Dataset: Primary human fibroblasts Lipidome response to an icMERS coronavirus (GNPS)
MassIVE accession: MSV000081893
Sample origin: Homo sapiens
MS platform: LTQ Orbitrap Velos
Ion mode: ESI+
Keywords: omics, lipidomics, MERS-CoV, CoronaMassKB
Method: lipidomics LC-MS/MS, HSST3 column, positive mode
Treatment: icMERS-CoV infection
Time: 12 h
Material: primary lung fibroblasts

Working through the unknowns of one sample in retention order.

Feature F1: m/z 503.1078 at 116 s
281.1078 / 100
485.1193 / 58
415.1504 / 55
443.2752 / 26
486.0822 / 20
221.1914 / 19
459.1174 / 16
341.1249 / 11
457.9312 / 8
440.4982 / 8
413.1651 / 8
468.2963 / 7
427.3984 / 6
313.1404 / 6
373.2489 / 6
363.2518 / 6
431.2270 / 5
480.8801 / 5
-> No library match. No formula scored well. Losses from the precursor: NH3 to 486.0822, CO2 to 459.1174.

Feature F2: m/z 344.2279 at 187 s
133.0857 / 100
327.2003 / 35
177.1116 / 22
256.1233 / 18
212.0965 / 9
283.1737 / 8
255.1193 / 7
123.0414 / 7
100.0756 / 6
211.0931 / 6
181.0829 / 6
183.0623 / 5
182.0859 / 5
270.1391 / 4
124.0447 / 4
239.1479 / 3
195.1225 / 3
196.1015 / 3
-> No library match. No formula scored well. Losses from the precursor: NH3 to 327.2003.

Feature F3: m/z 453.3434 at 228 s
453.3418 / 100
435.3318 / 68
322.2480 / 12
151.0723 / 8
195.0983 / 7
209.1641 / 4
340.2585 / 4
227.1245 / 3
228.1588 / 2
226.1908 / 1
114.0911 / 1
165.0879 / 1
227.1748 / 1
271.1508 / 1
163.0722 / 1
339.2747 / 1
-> [M+H]+ of C24H44N4O4; best candidate, uncertain: O=C1CCCCCNC(=O)CCCCCNC(=O)CCCCCNC(=O)CCCCCN1.
Assigned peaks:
  453.3418 precursor
  435.3318 C24H43N4O3+ loss of H2O
  340.2585 C18H34N3O3+
  322.2480 C18H32N3O2+
  209.1641 C12H21N2O+
  151.0723 C4H11N2O4+
Structure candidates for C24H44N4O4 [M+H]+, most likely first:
  O=C1CCCCCNC(=O)CCCCCNC(=O)CCCCCNC(=O)CCCCCN1 (62%)
  none of these (38%)

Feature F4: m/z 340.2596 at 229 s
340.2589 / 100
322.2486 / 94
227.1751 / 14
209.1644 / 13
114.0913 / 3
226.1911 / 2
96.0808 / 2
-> [M+H]+ of C18H33N3O3, probably O=C1CCCCCNC(=O)CCCCCNC(=O)CCCCCN1.
Assigned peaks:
  340.2589 precursor
  322.2486 C18H32N3O2+ loss of H2O
  227.1751 C12H23N2O2+
  209.1644 C12H21N2O+
Structure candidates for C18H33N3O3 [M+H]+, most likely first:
  O=C1CCCCCNC(=O)CCCCCNC(=O)CCCCCN1 (75%)
  none of these (25%)

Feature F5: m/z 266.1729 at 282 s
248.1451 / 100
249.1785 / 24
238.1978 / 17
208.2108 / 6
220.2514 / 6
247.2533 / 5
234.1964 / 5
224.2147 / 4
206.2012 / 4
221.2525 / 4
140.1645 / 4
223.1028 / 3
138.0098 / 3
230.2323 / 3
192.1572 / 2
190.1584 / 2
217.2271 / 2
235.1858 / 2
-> Best ion formula, uncertain: C13H25NNaO3+. Another ion of the same compound would help confirm this. Some main peaks are unassigned, so the spectrum may be mixed.

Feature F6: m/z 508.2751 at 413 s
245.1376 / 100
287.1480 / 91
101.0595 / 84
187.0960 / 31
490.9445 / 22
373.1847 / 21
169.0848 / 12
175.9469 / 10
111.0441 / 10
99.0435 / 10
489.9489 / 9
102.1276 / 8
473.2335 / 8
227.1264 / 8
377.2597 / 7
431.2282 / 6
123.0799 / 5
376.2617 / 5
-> Ion C23H42NO11+, likely [M+NH4]+ of C23H38O11; structure open.
Assigned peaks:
  431.2282 C21H35O9+ loss of C2H7NO2
  373.1847 C18H29O8+
  287.1480 C14H23O6+
  245.1376 C12H21O5+
  227.1264 C12H19O4+
  187.0960 C9H15O4+
  169.0848 C9H13O3+
  123.0799 C8H11O+
  111.0441 C6H7O2+
  101.0595 C5H9O2+
  99.0435 C5H7O2+

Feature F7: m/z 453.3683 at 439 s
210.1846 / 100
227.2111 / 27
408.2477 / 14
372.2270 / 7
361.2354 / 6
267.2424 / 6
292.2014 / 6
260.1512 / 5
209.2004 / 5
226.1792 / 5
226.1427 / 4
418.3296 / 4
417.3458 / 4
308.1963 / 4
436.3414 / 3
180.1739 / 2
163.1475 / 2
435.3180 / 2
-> Best ion formula, uncertain: C26H49N2O4+.
Assigned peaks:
  418.3296 C26H44NO3+ loss of H2O + NH3
  267.2424 C16H31N2O+
  227.2111 C13H27N2O+
  226.1792 C13H24NO2+
  226.1427 C12H20NO3+
  210.1846 C13H24NO+
  209.2004 C13H25N2+

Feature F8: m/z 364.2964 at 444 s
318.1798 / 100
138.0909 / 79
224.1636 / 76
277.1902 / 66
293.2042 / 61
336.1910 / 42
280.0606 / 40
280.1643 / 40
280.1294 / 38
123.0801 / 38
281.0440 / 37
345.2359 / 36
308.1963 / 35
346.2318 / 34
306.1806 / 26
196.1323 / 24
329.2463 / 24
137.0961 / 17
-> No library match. No formula scored well.
